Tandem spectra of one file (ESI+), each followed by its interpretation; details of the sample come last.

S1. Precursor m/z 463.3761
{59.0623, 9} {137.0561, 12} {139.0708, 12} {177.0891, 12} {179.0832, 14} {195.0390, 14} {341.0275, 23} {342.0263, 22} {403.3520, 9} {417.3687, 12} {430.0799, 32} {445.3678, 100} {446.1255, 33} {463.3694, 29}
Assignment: Composition C29H51O4+; not identified further. A better scan would help confirm this. Observed at 3.5 min.

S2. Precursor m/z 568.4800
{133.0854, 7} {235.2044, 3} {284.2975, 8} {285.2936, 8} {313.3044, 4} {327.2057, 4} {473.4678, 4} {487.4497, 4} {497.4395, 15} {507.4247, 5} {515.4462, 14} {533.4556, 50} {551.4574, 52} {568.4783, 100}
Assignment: Best ion formula, uncertain: C30H66NO8+. This spectrum alone may not be enough to confirm it. Observed at 3.5 min.

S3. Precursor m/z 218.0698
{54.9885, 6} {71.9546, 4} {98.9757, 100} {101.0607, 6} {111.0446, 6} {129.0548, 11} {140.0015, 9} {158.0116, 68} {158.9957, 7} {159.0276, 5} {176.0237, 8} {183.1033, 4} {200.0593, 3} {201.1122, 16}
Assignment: Reads as calcium adduct ion (CaC7H16NO4+). (p = 0.62). Observed at 3.6 min.

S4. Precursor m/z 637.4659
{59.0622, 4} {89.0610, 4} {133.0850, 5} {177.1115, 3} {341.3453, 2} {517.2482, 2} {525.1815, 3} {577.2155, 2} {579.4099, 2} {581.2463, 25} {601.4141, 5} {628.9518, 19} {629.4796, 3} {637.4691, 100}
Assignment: Small ions: 89.0610 C4H9O2+. Formula: undetermined. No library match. Observed at 3.6 min.

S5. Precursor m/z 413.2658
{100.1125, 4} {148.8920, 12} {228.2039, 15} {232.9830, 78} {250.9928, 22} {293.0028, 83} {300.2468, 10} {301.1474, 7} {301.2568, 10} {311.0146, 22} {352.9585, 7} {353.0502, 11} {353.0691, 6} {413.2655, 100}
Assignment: Best ion formula, uncertain: C24H38NaO4+. Some main peaks are unassigned, so the spectrum may be mixed. Observed at 3.6 min.

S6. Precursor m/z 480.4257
{89.0607, 5} {133.0851, 7} {177.1140, 3} {207.0319, 5} {223.0636, 8} {239.1504, 8}[C10H23O6+] {281.0497, 9} {286.3117, 4} {297.0815, 5} {371.0981, 6} {445.3600, 3} {463.3998, 100}[C26H55O6+ (loss of NH3)] {480.4223, 60}[precursor]
Assignment: Tentatively 2-[2-[2-[2-(2-hexadecoxyethoxy)ethoxy]ethoxy]ethoxy]ethanol, CCCCCCCCCCCCCCCCOCCOCCOCCOCCOCCO or a related isomer (C26H54O6, [M+NH4]+). (p = 0.55). Observed at 3.7 min.
Structure candidates for C26H54O6 [M+NH4]+, most likely first: 2-[2-[2-[2-(2-hexadecoxyethoxy)ethoxy]ethoxy]ethoxy]ethanol, CCCCCCCCCCCCCCCCOCCOCCOCCOCCOCCO, p=0.55 | none of these, p=0.45

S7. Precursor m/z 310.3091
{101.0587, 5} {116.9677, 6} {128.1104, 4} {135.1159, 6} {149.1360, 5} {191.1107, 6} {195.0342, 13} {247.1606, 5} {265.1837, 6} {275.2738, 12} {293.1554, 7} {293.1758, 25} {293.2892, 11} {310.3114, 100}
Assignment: Composition C20H40NO+; not identified further. A better scan would help confirm this. Observed at 3.7 min.

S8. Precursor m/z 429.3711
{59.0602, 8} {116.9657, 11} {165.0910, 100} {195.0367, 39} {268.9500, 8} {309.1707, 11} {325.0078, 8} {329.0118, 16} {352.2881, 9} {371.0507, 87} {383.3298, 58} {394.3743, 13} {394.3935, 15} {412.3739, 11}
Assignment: Precursor loses C2H6O to 383.3298. Small ions: 59.0602 C2H7N2+. Formula: undetermined. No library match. Observed at 3.7 min.

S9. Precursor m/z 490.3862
{55.0558, 5} {83.0855, 6}[C6H11+] {100.1122, 47}[C6H14N+] {116.9729, 2} {195.0336, 6} {235.1510, 5} {238.0938, 3} {241.1556, 5} {295.1407, 5} {296.1988, 3} {455.3427, 11} {472.3269, 7} {473.3138, 6} {490.3935, 100}[precursor]
Assignment: Best ion formula, uncertain: C30H52NO4+. Class: Steroids and steroid derivatives. A better scan would help confirm this. (p = 0.90). Observed at 3.8 min.

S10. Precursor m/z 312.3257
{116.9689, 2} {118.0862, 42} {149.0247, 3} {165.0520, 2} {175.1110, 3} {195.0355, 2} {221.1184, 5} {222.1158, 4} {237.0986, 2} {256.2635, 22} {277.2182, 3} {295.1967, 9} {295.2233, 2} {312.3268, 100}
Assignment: Precursor loses C4H8 to 256.2635. Formula: undetermined. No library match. Observed at 3.8 min.

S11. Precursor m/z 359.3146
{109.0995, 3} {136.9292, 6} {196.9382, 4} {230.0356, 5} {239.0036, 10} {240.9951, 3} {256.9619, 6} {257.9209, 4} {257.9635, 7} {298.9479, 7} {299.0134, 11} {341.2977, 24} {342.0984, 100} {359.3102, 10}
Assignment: Best ion formula, uncertain: C21H43O4+. A better scan would help confirm this. Observed at 3.8 min.

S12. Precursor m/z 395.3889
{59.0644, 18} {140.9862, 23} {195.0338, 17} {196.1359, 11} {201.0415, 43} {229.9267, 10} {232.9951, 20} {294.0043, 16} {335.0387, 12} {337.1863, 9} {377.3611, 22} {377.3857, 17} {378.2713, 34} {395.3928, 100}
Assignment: Best ion formula, uncertain: C26H51O2+. A better scan would help confirm this. Observed at 3.8 min.

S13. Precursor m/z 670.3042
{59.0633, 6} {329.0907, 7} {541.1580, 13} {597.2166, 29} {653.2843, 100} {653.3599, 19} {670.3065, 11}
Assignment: Precursor loses NH3 to 653.2843. Ranked ion formulas (unconfirmed): C32H48NO14+ (75% of fragment height). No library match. Observed at 3.8 min.

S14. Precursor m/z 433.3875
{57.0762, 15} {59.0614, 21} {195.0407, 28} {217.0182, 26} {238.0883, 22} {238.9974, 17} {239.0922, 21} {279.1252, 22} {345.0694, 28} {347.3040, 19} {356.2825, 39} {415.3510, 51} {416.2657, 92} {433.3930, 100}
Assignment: Best ion formula, uncertain: C25H53O5+. Another ion of the same compound would help confirm this. Observed at 3.9 min.

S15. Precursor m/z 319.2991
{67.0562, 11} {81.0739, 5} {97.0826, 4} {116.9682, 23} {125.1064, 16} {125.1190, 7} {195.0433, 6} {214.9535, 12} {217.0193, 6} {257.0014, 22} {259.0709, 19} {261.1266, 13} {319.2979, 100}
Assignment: Best ion formula, uncertain: C22H39O+. A better scan would help confirm this. Observed at 3.9 min.

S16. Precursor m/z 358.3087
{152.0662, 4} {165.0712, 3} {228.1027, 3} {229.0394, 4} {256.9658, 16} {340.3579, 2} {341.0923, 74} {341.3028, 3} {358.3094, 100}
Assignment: Composition C22H41NNaO+; not identified further. Another ion of the same compound would help confirm this. Observed at 3.9 min.

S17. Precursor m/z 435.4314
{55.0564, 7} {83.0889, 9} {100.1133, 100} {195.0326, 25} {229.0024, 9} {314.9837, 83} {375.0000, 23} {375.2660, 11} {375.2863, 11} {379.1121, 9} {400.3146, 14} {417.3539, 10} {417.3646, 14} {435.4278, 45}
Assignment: Best ion formula, uncertain: C28H55N2O+. A better scan would help confirm this. Observed at 4.0 min.

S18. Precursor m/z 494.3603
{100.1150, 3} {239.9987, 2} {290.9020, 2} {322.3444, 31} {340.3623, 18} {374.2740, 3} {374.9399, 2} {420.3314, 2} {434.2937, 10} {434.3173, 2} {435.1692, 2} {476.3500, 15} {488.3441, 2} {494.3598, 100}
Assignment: Composition C25H53NO6P+; not identified further. A better scan would help confirm this. Observed at 4.0 min.

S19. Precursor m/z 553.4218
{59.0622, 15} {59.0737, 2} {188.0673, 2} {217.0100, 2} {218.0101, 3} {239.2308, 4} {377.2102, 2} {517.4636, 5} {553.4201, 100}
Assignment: Best ion formula, uncertain: C31H57N2O6+. Another ion of the same compound would help confirm this. Observed at 4.0 min.

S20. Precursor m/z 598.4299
{405.3750, 100}[C27H49O2+ (loss of C6H11NO6)] {429.3678, 8} {470.3772, 3} {527.4844, 14} {545.3728, 11} {545.3923, 5} {545.4922, 14} {563.4934, 12} {563.5172, 12} {581.4073, 3} {581.4993, 5} {581.5175, 15}
Assignment: Ion C33H60NO8+, likely [M+NH4]+ of C33H56O8; structure open. A better scan would help confirm this. (p = 0.89). Observed at 4.0 min.
Structure candidates for C33H56O8 [M+NH4]+, most likely first: CCCCCCCCCCCCCCCCCCCCCc1cc(O)cc(OC2OC(C(=O)O)C(O)C(O)C2O)c1 (in silico), p=0.17 | none of these, p=0.83

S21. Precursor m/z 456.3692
{127.0756, 7}[C7H11O2+] {149.1292, 6} {315.3011, 12} {333.3177, 38}[C23H41O+ (loss of C3H9NO4)] {335.3210, 9} {351.3245, 42}[C23H43O2+ (loss of C3H7NO3)] {361.3022, 9} {361.3179, 8} {377.3472, 7} {395.3488, 10} {397.3394, 6} {415.2766, 8} {439.3403, 100}[C26H47O5+ (loss of NH3)] {456.3678, 29}[precursor]
Assignment: Ion C26H50NO5+, likely [M+NH4]+ of C26H46O5; structure open. (p = 0.85). Observed at 4.1 min.
Structure candidates for C26H46O5 [M+NH4]+, most likely first: CCCCCCCCCCCCCCCCCC=C1CC(CO)(COC(C)=O)OC1=O, p=0.23 | none of these, p=0.77

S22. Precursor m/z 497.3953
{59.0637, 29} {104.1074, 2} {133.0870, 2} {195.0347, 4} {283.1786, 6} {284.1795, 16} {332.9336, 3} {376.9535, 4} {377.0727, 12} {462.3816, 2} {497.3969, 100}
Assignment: Composition C28H53N2O5+; not identified further. Another ion of the same compound would help confirm this. Observed at 4.1 min.

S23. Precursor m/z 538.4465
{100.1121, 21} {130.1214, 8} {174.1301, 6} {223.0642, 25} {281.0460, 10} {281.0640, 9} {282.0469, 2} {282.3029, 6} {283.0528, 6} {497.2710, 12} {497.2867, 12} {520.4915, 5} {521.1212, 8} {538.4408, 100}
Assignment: Small ions: 100.1121 C6H14N+. Formula: undetermined. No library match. Observed at 4.1 min.

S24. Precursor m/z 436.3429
{149.0239, 64}[C8H5O3+] {206.1491, 15} {249.2062, 55}[C13H29O4+ (loss of C13H17N)] {256.9663, 18} {278.2101, 100}[C17H28NO2+ (loss of C9H18O2)] {294.1950, 16} {315.0012, 16} {315.9820, 18} {390.3414, 36} {391.2909, 46} {419.2336, 17} {419.3155, 63}[C26H43O4+ (loss of NH3)] {419.3736, 31} {436.3462, 96}[precursor]
Assignment: Best ion formula, uncertain: C26H46NO4+. (p = 0.56). Observed at 4.2 min.

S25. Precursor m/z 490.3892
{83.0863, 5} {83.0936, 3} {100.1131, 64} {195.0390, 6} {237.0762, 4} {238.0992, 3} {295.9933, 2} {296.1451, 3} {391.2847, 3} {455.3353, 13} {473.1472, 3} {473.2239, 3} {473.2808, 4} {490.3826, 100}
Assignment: Small ions: 100.1131 C6H14N+, 83.0863 C6H11+. Formula: undetermined. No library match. Observed at 4.2 min.

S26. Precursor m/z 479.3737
{153.0543, 12}[C8H9O3+] {177.0921, 5}[C11H13O2+] {195.0385, 5} {265.1855, 5} {281.0548, 7} {307.2289, 12}[C19H31O3+ (loss of C10H20O2)] {314.9876, 12} {321.2399, 5} {391.3392, 12} {419.0298, 7} {419.3554, 36}[C27H47O3+ (loss of C2H4O2)] {461.3611, 17}[C29H49O4+ (loss of H2O)] {462.3983, 6} {479.3713, 100}[precursor]
Assignment: Best ion formula, uncertain: C29H51O5+. (p = 0.54). Observed at 4.3 min.

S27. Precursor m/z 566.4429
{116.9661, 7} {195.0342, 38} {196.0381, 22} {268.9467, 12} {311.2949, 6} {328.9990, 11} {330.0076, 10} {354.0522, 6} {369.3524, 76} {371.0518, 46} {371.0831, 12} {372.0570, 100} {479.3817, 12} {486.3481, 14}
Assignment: Best ion formula, uncertain: C33H60NO6+. A better scan would help confirm this. Some main peaks are unassigned, so the spectrum may be mixed. Observed at 4.3 min.

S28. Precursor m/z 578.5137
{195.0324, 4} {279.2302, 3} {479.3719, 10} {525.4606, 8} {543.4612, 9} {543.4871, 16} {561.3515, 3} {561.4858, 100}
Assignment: Ranked ion formulas (unconfirmed): C36H68NO4+ (50% of fragment height). Top candidate: [M+NH4]+ of C36H64O4. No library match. Observed at 4.3 min.

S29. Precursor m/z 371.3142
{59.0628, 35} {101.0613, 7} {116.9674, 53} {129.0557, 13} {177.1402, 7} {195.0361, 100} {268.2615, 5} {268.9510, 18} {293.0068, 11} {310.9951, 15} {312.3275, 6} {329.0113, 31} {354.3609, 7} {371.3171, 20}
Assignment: Composition C22H43O4+; not identified further. A better scan would help confirm this. Some main peaks are unassigned, so the spectrum may be mixed. Observed at 4.3 min.

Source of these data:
Species: Homo sapiens
Study design: Fasted plasma from bipolar disorder patients and healthy controls was profiled by lipidomics after a 7-day diet journaling period. The aim is to find differences in lipid concentrations between bipolar and control subjects while correcting for diet, age, gender and medication.
Clinical group: bipolar disorder (type I)
Material: fasted plasma
Method: positive mode QTOF
Study: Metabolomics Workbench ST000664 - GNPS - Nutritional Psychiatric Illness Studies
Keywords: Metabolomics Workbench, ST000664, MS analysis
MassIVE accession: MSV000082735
